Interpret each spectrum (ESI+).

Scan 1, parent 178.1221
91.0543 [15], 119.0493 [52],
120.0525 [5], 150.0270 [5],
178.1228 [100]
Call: Fragments with one fitting formula: 91.0543 C7H7+. Possible markers: 91.0543 (benzyl or tropylium). No formula scored well. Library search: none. tR 600 s.

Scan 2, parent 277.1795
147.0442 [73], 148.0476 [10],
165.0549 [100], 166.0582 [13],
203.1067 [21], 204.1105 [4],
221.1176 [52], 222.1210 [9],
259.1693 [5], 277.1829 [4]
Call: No formula scored well. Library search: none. tR 602 s.

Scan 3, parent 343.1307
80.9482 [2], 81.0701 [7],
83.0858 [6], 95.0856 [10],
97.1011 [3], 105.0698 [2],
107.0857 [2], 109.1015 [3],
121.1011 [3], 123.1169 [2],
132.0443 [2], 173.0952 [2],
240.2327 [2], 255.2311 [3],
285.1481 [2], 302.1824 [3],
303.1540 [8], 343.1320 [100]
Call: Fragments with one fitting formula: 95.0856 C7H11+, 83.0858 C6H11+, 81.0701 C6H9+. No formula scored well. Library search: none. tR 604 s.

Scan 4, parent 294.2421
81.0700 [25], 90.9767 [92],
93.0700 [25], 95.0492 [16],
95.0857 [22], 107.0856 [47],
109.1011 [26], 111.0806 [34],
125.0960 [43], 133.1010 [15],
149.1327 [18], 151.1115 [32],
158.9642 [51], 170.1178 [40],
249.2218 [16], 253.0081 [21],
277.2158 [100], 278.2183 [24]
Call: Fragments with one fitting formula: 109.1011 C8H13+, 107.0856 C8H11+, 81.0700 C6H9+. No formula scored well. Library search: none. tR 604 s.

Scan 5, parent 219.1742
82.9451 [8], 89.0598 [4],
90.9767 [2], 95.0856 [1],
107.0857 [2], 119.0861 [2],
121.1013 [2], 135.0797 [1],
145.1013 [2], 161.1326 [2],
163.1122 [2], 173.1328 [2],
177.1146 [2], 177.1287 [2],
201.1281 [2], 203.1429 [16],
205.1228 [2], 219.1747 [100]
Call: Fragments with one fitting formula: 161.1326 C12H17+, 145.1013 C11H13+, 121.1013 C9H13+. No formula scored well. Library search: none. tR 606 s.

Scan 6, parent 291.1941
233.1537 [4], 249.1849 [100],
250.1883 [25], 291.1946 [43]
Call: No formula scored well. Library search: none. tR 606 s.

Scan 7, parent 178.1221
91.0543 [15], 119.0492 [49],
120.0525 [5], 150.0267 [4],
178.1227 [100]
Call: Fragments with one fitting formula: 91.0543 C7H7+. Possible markers: 91.0543 (benzyl or tropylium). No formula scored well. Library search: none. tR 606 s.

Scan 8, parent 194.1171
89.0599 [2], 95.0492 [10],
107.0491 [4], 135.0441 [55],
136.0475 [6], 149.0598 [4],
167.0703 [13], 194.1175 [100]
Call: No formula scored well. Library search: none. tR 607 s.

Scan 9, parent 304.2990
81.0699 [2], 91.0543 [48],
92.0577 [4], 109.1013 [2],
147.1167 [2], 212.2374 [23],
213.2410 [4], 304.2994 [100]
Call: Fragments with one fitting formula: 91.0543 C7H7+. Possible markers: 91.0543 (benzyl or tropylium). No formula scored well. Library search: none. tR 608 s.

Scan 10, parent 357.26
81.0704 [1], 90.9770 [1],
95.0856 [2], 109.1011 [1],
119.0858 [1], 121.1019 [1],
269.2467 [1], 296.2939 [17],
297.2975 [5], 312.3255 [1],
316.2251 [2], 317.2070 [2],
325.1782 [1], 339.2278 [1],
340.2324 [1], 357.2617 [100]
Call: Fragments with one fitting formula: 121.1019 C9H13+, 109.1011 C8H13+, 95.0856 C7H11+. No formula scored well. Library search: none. tR 608 s.

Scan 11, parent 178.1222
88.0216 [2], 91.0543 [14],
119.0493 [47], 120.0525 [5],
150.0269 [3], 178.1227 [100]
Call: Fragments with one fitting formula: 91.0543 C7H7+. Possible markers: 91.0543 (benzyl or tropylium). No formula scored well. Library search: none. tR 612 s.

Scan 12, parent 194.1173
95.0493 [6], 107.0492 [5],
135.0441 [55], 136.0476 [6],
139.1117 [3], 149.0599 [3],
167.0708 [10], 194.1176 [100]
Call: No formula scored well. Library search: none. tR 613 s.

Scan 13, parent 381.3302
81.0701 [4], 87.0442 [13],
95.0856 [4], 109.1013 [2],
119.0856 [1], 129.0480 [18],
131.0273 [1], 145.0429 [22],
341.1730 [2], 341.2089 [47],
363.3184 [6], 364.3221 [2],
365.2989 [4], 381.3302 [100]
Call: Fragments with one fitting formula: 95.0856 C7H11+, 87.0442 C4H7O2+, 81.0701 C6H9+. No formula scored well. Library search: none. tR 613 s.

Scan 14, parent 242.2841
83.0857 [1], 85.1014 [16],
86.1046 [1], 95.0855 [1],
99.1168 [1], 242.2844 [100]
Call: Fragments with one fitting formula: 85.1014 C6H13+. No formula scored well. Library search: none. tR 613 s.

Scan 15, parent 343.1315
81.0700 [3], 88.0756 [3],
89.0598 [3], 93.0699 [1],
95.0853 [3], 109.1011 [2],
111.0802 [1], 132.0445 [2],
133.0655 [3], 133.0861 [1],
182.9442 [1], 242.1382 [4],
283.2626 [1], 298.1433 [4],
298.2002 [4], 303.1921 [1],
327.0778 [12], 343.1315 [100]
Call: Fragments with one fitting formula: 95.0853 C7H11+, 88.0756 C4H10NO+, 81.0700 C6H9+. No formula scored well. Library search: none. tR 615 s.

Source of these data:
Source given for the study: environmental samples
MS platform: Q Exactive
Preparation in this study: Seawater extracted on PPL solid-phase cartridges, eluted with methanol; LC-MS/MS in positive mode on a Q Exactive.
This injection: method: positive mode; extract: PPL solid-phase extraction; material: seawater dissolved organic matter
Dataset: Marine DOM Hawaii K-Bay Survey
Keywords: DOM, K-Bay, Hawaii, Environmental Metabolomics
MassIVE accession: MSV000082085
